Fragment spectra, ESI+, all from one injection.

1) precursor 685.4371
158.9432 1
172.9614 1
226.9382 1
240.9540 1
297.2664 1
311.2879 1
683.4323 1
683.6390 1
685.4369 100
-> Composition C42H63NaO4P+; not identified further. This ion alone may not settle the call. Elutes at 8.2 min.

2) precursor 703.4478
226.9359 10
439.1995 24 C24H33NaO4P+
495.2631 88 C28H41NaO4P+
496.2638 13
551.3276 100
552.3390 6
607.3925 85 C38H56O4P+
608.3948 8
663.4524 57
664.4481 6
686.4428 4
701.4147 15
-> Tentative composition C42H65NaO5P+. Estimated probability 0.87. Elutes at 8.4 min.

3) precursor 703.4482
158.9440 6
226.9404 8
383.1353 4
439.1987 22
474.1266 3
495.2120 3
495.2645 86
496.2664 9
551.3284 100 C34H48O4P+
552.3229 4
607.3917 83 C38H56O4P+
608.3859 6
663.4575 41
701.4089 10
-> Tentative composition C42H65NaO5P+. Estimated probability 0.87. Elutes at 8.5 min.

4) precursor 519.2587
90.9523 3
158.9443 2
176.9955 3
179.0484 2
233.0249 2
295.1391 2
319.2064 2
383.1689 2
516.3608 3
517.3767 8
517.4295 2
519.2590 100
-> Tentative composition C27H34F3N4O3+. This scan alone may not settle the call. Elutes at 8.8 min.

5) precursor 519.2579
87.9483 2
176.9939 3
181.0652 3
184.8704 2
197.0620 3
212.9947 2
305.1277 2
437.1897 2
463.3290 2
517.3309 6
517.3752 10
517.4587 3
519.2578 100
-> Tentative composition C27H34F3N4O3+. This scan alone may not settle the call. Elutes at 8.8 min.

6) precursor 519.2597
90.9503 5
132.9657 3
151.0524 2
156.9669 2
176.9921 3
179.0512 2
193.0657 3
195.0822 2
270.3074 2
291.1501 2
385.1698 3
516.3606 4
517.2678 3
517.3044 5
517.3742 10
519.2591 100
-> Composition C27H34F3N4O3+; not identified further. This scan alone may not settle the call. Elutes at 8.8 min.

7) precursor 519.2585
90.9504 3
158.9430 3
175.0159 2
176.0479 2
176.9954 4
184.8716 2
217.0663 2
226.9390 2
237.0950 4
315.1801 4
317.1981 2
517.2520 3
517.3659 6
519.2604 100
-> Composition C27H34F3N4O3+; not identified further. This scan alone may not settle the call. Elutes at 8.8 min.

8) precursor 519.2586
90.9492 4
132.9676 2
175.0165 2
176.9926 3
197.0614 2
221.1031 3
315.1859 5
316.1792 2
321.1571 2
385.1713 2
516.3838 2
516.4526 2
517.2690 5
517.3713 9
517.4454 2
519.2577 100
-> Tentative composition C27H34F3N4O3+. This scan alone may not settle the call. Elutes at 8.9 min.

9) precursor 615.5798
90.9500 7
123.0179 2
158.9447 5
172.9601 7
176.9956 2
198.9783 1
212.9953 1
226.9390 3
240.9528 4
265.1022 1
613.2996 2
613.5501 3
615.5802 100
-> Likely inorganic or metal-containing ion. This scan alone may not settle the call. Estimated probability 0.78. Elutes at 8.9 min.

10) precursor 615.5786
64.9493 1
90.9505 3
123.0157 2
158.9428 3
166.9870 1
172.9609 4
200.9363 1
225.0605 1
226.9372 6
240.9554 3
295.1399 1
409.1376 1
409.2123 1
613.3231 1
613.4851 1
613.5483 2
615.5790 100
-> Likely inorganic or metal-containing ion. Estimated probability 0.65. Elutes at 8.9 min.

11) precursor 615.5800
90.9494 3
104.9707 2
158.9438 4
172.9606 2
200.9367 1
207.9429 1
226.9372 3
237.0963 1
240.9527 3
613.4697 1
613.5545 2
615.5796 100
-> Likely inorganic or metal-containing ion. Estimated probability 0.80. Elutes at 9.0 min.

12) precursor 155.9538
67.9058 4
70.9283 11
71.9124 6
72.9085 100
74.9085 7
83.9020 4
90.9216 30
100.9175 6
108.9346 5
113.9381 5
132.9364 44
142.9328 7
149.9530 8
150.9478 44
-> Likely inorganic or metal-containing ion. Estimated probability 0.80. Elutes at 9.4 min.

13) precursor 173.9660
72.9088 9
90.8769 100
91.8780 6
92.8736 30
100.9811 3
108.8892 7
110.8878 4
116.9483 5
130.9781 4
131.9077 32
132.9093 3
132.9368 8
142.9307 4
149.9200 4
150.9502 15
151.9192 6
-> Likely inorganic or metal-containing ion. Estimated probability 0.80. Elutes at 9.4 min.

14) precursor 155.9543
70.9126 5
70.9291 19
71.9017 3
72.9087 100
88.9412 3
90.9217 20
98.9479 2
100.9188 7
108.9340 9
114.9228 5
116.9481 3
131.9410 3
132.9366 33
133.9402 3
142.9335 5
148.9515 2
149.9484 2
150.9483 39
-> Likely inorganic or metal-containing ion. Estimated probability 0.80. Elutes at 9.5 min.

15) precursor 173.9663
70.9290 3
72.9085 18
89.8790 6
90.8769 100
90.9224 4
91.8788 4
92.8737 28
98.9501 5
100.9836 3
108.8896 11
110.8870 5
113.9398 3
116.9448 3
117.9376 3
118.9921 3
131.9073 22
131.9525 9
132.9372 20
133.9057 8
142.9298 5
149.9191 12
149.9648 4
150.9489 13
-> Likely inorganic or metal-containing ion. Estimated probability 0.80. Elutes at 9.5 min.

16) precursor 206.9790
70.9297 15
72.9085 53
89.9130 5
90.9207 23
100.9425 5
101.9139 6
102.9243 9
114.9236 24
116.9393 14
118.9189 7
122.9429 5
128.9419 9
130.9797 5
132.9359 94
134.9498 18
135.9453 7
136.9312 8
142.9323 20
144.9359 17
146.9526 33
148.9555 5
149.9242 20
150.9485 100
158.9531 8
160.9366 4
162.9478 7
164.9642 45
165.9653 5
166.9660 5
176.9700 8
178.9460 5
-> Likely inorganic or metal-containing ion. Estimated probability 0.80. Elutes at 9.5 min.

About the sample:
Source given for the study: Skin microbe isolates
Acquired on: impact HD
Medium: TSB
Setting: human skin isolate
Material: culture extract of skin isolate
Extract: SPE HLB, 100% MeOH elution
Title: Human Skin Microbiome Isolates
Tags: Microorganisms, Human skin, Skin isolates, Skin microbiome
